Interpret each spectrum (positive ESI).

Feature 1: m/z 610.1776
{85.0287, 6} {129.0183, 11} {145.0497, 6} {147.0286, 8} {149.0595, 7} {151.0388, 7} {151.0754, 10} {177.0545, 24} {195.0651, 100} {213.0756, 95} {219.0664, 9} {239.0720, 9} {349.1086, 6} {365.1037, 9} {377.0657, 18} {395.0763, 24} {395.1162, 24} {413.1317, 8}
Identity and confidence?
Fragments with one fitting formula: 145.0497 C6H9O4+, 85.0287 C4H5O2+. tR 138 s.

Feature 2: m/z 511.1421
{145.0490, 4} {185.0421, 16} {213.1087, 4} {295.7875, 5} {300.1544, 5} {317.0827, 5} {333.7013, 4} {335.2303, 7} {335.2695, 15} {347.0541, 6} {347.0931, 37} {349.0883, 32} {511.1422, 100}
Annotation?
Composition C21H28NaO13+; not identified further. A better scan would help confirm this. tR 145 s.

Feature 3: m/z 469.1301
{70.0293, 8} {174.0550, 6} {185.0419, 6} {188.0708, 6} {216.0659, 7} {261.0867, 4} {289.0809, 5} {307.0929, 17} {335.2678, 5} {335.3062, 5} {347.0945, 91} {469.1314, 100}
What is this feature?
Ion formula probably C19H26NaO12+. A better scan would help confirm this. tR 185 s.
Assigned peaks: 469.1314: precursor; 347.0945: C12H20NaO10+; 185.0419: C6H10NaO5+
Chance of each structure for C19H26O12 [M+Na]+: Bungeiside D, CC(=O)c1ccc(OC2OC(COC3OCC(O)C(O)C3O)C(O)C(O)C2O)cc1O, p=0.08; Gaultherin, COC(=O)c1ccccc1OC1OC(COC2OCC(O)C(O)C2O)C(O)C(O)C1O, p=0.03; Cinnacasolide A, COC(=O)c1cccc(OC2OC(COC3OCC(O)(CO)C3O)C(O)C(O)C2O)c1, p=0.03; none of these, p=0.86

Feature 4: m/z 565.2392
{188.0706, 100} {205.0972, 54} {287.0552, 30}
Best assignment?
Ion formula probably C27H37N2O11+. A better scan would help confirm this. tR 124 s.
Assigned peaks: 287.0552: C15H11O6+; 205.0972: C11H13N2O2+; 188.0706: C11H10NO2+

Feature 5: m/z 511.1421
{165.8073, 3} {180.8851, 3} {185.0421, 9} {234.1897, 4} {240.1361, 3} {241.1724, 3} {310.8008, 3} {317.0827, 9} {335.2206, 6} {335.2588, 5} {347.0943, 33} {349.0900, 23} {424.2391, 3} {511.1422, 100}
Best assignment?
Ion C21H28NaO13+, likely [M+Na]+ of C21H28O13; structure open. A better scan would help confirm this. tR 177 s.
Assigned peaks: 511.1422: precursor; 349.0900: C15H18NaO8+; 347.0943: C12H20NaO10+; 185.0421: C6H10NaO5+

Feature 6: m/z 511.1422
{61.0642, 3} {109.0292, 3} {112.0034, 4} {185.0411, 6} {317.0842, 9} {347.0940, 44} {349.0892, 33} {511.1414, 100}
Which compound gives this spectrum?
Ion C21H28NaO13+, likely [M+Na]+ of C21H28O13; structure open. tR 176 s.

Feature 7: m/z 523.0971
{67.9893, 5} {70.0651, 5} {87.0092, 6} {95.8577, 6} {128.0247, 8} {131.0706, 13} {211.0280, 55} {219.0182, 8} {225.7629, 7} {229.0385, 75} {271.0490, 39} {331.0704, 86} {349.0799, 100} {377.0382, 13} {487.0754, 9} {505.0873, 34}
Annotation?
Precursor loses H2O to 505.0873. Fragments with one fitting formula: 131.0706 C6H11O3+, 70.0651 C4H8N+. tR 140 s.

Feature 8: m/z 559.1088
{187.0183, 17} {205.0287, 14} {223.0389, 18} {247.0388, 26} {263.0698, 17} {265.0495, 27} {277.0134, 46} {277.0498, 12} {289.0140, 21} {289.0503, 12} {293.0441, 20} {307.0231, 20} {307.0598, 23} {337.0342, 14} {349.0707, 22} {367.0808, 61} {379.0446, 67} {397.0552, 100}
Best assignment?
Ion formula probably C26H23O14+. This ion alone may not settle the call. tR 109 s.
Assigned peaks: 397.0552: C20H13O9+; 379.0446: C20H11O8+; 367.0808: C20H15O7+; 349.0707: C20H13O6+; 307.0598: C18H11O5+; 293.0441: C17H9O5+; 277.0498: C17H9O4+; 265.0495: C16H9O4+; 263.0698: C17H11O3+

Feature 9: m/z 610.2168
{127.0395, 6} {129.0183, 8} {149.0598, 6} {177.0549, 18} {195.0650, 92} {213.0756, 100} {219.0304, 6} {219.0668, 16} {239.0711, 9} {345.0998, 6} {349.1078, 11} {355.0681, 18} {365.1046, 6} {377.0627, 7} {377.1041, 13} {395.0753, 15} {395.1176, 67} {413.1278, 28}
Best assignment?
Fragments with one fitting formula: 129.0183 C5H5O4+, 127.0395 C6H7O3+. tR 138 s.

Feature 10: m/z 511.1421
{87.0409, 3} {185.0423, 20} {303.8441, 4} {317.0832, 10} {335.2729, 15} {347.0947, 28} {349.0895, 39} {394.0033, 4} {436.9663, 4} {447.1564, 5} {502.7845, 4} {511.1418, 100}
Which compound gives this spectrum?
Ion C21H28NaO13+, likely [M+Na]+ of C21H28O13; structure open. A better scan would help confirm this. tR 142 s.
Assigned peaks: 511.1418: precursor; 349.0895: C15H18NaO8+; 347.0947: C12H20NaO10+; 185.0423: C6H10NaO5+

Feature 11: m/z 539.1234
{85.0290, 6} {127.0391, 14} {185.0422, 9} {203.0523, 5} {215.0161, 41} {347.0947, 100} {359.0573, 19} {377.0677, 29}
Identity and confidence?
Ranked ion formulas (unconfirmed): C19H24N4NaO13+ (92% of fragment height). Fragments with one fitting formula: 127.0391 C6H7O3+, 85.0290 C4H5O2+. tR 115 s.

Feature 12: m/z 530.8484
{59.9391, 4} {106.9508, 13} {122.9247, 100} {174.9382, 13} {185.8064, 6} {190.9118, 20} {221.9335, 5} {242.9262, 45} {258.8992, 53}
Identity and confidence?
Reads as inorganic or metal-containing ion. tR 108 s.

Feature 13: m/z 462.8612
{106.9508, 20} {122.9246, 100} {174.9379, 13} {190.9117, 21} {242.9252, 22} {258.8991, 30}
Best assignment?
Reads as inorganic or metal-containing ion. tR 106 s.

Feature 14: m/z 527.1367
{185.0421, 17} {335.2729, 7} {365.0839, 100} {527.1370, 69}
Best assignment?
Ion C21H28NaO14+, likely [M+Na]+ of C21H28O14; structure open. tR 184 s.
Assigned peaks: 527.1370: precursor; 365.0839: C15H18NaO9+; 185.0421: C6H10NaO5+

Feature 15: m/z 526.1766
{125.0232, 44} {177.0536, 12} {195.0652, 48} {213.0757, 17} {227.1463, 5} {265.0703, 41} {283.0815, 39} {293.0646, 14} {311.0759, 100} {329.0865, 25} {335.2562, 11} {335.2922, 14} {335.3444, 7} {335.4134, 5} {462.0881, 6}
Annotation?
Ion C20H32NO15+, likely [M+NH4]+ of C20H28O15; structure open. tR 141 s.
Assigned peaks: 329.0865: C14H17O9+; 283.0815: C13H15O7+; 265.0703: C13H13O6+; 213.0757: C10H13O5+; 195.0652: C10H11O4+; 125.0232: C6H5O3+

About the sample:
Species: Vaccinium macrocarpon
Mass spectrometer: Orbitrap Fusion
This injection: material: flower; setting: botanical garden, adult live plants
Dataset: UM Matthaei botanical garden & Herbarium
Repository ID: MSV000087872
